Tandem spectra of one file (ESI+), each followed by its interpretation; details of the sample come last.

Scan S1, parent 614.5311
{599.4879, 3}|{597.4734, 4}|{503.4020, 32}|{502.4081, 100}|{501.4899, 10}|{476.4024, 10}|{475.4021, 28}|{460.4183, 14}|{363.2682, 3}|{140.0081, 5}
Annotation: Reads as inorganic or metal-containing ion. This scan alone may not settle the call. (p = 0.78). Elutes at 18.6 min.

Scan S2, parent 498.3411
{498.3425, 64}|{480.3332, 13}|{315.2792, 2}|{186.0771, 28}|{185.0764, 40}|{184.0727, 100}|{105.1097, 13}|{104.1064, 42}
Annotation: Tentative composition C24H51NO7P+. The selected precursor is its M+2 isotope peak. (p = 0.65). Elutes at 18.8 min.

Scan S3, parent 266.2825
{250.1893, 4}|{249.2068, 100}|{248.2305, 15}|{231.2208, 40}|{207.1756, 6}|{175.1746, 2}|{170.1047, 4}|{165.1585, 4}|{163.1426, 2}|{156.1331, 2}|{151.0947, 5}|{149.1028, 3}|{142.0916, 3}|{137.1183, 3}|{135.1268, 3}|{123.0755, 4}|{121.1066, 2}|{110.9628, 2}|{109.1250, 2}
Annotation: Tentative composition C18H36N+. Some main peaks are unassigned, so the spectrum may be mixed. Elutes at 18.9 min.

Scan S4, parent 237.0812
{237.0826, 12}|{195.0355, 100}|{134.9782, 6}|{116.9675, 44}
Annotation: Probably not a sample metabolite as such: calcium adduct ion, CaC8H21O3S+. (p = 0.93). Elutes at 18.9 min.

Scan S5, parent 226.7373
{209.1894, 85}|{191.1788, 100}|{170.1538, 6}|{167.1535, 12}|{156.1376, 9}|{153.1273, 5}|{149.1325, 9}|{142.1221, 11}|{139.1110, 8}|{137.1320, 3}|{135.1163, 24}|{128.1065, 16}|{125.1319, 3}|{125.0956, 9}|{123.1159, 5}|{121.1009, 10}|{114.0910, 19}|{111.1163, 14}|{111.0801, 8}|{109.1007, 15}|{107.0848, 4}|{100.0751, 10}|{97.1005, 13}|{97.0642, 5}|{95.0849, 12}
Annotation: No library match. Formula: undetermined. Elutes at 19.0 min.

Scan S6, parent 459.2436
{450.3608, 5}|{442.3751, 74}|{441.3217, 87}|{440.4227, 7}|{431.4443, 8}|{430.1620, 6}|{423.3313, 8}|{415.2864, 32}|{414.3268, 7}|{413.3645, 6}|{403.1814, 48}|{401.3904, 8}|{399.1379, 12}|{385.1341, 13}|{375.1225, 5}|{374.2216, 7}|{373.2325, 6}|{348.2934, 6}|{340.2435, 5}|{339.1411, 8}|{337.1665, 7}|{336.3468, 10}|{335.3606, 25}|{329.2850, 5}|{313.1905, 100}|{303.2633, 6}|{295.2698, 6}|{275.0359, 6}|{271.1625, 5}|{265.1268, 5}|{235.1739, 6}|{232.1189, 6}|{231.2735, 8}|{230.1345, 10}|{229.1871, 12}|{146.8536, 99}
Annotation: Tentative composition C21H41NaO7P+. This scan alone may not settle the call. Elutes at 19.0 min.

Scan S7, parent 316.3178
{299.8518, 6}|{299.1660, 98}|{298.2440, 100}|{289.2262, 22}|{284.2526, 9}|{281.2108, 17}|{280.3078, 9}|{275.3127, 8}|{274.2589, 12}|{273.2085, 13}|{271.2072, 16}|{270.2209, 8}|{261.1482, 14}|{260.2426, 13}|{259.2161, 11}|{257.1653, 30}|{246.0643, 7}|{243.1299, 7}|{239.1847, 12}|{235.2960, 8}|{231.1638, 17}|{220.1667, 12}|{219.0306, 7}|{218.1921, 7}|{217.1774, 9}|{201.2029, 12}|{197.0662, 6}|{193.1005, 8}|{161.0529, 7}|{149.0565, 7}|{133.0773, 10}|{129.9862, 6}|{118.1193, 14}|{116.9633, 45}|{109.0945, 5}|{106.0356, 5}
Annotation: Tentative composition C19H42NO2+. This scan alone may not settle the call. Elutes at 19.0 min.

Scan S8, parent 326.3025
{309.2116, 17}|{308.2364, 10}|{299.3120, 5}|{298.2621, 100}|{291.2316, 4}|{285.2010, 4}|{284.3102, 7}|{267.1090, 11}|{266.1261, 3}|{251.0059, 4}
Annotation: Ion formula C20H40NO2+; adduct and structure open. Some main peaks are unassigned, so the spectrum may be mixed. Elutes at 19.3 min.

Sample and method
Source: Homo sapiens
Mass spectrometer: LTQ Orbitrap Velos
Study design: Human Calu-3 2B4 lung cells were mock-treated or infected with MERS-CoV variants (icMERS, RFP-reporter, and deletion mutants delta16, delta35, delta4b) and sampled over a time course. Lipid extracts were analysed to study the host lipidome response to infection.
Run details: time: 7 hours; treatment: mock infection; material: Calu-3 2B4 cells; method: lipidomics, positive mode
Project: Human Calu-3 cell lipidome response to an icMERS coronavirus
